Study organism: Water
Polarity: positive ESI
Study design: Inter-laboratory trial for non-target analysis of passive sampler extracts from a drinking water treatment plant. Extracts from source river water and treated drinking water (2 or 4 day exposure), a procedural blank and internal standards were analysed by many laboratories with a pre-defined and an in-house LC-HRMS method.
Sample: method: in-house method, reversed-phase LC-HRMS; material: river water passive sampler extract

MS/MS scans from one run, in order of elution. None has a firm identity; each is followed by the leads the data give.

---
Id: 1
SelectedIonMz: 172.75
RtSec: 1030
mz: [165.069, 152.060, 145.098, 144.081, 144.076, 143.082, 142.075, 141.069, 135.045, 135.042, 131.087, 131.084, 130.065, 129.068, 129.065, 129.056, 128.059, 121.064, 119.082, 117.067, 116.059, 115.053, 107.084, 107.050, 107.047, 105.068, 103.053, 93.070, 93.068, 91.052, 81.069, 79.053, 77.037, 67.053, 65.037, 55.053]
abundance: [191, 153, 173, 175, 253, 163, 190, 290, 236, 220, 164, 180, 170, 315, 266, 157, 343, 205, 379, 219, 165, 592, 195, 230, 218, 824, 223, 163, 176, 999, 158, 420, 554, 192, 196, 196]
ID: No annotation.

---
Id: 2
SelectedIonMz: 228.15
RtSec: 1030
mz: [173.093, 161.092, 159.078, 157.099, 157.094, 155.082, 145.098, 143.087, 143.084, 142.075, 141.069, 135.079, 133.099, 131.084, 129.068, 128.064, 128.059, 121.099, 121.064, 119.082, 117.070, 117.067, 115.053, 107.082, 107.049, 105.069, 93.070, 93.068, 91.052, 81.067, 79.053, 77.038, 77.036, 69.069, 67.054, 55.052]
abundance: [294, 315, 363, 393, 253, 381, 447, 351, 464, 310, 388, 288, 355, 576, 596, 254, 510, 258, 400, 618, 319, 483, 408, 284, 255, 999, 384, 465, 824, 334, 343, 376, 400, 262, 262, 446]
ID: Fragments with one fitting formula: 117.070 C9H9+, 93.070 C7H9+, 77.038 C6H5+.

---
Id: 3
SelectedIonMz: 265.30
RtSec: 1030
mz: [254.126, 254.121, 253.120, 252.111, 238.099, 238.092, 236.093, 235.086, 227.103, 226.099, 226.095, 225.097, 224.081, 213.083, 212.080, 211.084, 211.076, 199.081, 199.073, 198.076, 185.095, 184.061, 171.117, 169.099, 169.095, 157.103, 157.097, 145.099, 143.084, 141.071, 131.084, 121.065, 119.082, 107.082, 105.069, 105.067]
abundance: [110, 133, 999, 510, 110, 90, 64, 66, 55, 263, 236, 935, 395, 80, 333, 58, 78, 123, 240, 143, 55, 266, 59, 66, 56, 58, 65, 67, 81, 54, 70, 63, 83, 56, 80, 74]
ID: Not annotated.

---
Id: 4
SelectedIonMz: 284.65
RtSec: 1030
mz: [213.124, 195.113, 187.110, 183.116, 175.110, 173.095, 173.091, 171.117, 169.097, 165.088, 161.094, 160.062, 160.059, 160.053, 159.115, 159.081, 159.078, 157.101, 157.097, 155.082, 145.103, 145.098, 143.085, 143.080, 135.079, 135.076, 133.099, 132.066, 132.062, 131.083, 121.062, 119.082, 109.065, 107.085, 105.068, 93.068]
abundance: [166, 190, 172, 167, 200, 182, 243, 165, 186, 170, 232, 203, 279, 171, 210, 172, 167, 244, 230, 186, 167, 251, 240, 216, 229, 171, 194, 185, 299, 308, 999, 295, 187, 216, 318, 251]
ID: No annotation.

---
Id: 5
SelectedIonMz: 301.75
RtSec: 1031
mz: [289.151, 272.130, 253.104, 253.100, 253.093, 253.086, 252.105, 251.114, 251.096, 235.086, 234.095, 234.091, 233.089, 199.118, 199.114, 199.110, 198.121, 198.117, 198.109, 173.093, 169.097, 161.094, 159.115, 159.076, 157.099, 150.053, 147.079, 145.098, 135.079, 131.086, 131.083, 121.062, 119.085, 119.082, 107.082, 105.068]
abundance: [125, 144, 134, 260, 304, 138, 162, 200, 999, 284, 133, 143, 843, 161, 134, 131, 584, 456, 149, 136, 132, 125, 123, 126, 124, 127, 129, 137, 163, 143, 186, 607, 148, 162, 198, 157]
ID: Unknown.

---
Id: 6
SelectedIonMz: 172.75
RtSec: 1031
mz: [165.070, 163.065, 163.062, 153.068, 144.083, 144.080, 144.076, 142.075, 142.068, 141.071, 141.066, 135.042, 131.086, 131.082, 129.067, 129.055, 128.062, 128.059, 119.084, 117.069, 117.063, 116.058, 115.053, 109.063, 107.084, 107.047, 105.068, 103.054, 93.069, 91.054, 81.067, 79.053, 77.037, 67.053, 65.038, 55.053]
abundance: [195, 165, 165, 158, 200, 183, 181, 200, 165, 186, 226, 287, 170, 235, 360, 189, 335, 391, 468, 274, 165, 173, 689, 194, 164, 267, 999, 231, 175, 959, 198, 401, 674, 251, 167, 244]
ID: Unassigned.

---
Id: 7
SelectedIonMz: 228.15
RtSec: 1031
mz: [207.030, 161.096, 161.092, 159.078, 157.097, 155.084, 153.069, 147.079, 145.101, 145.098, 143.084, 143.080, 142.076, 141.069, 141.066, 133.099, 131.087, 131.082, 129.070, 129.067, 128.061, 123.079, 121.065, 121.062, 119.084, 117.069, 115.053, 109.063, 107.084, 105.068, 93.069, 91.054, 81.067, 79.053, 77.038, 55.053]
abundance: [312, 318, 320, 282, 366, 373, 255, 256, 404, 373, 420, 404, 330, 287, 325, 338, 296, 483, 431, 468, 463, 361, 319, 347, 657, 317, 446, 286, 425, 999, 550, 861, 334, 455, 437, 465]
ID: Fragments with one fitting formula: 129.070 C10H9+, 77.038 C6H5+.

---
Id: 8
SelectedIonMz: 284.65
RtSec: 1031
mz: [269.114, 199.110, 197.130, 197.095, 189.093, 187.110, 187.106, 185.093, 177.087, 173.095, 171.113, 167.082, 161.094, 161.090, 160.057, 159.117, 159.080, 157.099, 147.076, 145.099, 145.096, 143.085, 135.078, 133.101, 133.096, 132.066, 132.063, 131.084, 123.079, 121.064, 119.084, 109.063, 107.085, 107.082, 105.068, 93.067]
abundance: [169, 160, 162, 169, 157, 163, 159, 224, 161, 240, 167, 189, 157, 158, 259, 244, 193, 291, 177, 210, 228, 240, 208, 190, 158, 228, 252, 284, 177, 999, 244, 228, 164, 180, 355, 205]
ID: No annotation.

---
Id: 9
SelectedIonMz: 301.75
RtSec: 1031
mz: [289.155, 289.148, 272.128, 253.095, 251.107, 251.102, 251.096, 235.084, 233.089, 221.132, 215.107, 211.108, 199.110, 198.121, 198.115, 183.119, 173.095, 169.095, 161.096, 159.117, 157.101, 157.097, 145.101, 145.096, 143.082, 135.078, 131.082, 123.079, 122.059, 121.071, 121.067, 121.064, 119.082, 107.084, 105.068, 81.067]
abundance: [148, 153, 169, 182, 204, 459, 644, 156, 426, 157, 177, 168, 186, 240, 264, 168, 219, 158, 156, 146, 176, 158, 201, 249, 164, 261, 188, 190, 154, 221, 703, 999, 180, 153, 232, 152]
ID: Unknown.

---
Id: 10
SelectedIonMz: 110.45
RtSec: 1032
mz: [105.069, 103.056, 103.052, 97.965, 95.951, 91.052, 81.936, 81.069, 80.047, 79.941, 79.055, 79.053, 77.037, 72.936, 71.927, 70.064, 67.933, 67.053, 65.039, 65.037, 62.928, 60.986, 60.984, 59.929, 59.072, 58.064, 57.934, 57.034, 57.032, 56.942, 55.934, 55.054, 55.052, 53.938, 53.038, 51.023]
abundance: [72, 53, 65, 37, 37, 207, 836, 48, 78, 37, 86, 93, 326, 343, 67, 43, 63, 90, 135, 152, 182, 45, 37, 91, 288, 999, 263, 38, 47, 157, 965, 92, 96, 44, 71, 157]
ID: No annotation.

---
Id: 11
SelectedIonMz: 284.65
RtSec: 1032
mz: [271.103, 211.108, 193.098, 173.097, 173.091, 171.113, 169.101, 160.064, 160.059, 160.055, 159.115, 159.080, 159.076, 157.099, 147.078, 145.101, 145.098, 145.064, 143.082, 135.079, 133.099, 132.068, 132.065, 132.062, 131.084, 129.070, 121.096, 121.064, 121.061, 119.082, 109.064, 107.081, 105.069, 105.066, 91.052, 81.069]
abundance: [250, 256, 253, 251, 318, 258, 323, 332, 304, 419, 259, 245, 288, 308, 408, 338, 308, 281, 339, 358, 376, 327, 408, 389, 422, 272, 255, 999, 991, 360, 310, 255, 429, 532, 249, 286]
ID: Unknown.

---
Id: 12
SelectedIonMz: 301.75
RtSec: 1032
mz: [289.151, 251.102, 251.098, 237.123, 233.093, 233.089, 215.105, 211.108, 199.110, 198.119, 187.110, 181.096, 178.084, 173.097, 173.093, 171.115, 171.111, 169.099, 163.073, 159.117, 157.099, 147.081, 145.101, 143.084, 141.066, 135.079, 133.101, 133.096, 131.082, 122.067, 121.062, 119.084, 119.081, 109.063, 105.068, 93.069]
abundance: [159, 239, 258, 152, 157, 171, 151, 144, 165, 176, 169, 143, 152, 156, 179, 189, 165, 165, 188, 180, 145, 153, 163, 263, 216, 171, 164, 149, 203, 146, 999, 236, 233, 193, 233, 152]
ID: Unknown.

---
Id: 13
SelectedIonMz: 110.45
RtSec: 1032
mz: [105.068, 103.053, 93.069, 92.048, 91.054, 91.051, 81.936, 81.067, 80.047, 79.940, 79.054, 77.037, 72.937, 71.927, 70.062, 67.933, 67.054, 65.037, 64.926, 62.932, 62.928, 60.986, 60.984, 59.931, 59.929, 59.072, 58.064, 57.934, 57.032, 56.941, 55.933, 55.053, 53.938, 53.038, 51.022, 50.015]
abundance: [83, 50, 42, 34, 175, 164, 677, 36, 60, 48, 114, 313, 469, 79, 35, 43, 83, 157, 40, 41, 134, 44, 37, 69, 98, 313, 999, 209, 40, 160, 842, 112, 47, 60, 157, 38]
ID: No annotation.

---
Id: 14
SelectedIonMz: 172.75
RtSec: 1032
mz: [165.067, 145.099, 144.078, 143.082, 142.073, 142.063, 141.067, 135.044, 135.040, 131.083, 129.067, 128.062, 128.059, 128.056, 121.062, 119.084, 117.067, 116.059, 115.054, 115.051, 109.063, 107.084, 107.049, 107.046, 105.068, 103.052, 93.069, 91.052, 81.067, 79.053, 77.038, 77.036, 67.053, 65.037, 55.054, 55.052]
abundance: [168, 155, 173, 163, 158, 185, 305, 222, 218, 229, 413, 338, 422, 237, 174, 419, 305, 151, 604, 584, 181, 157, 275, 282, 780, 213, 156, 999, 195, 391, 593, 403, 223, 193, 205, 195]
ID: No annotation.

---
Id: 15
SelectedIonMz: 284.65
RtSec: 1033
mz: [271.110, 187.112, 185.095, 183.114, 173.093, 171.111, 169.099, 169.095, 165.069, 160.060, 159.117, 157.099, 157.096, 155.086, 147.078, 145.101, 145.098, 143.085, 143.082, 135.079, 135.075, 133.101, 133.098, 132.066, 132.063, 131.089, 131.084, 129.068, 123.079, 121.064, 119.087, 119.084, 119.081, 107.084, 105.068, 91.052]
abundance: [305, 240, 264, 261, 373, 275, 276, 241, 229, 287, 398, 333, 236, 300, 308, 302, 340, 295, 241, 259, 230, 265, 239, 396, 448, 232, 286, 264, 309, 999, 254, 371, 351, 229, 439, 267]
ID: Unassigned.

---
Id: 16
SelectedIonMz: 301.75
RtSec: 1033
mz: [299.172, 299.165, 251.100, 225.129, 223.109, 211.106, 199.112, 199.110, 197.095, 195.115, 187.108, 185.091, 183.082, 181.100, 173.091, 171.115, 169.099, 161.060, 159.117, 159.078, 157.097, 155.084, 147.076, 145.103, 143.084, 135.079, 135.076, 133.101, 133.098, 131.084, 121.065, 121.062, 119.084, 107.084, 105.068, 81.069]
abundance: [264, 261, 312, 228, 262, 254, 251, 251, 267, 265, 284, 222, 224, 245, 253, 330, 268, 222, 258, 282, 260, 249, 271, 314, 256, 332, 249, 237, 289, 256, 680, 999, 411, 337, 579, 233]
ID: Unassigned.
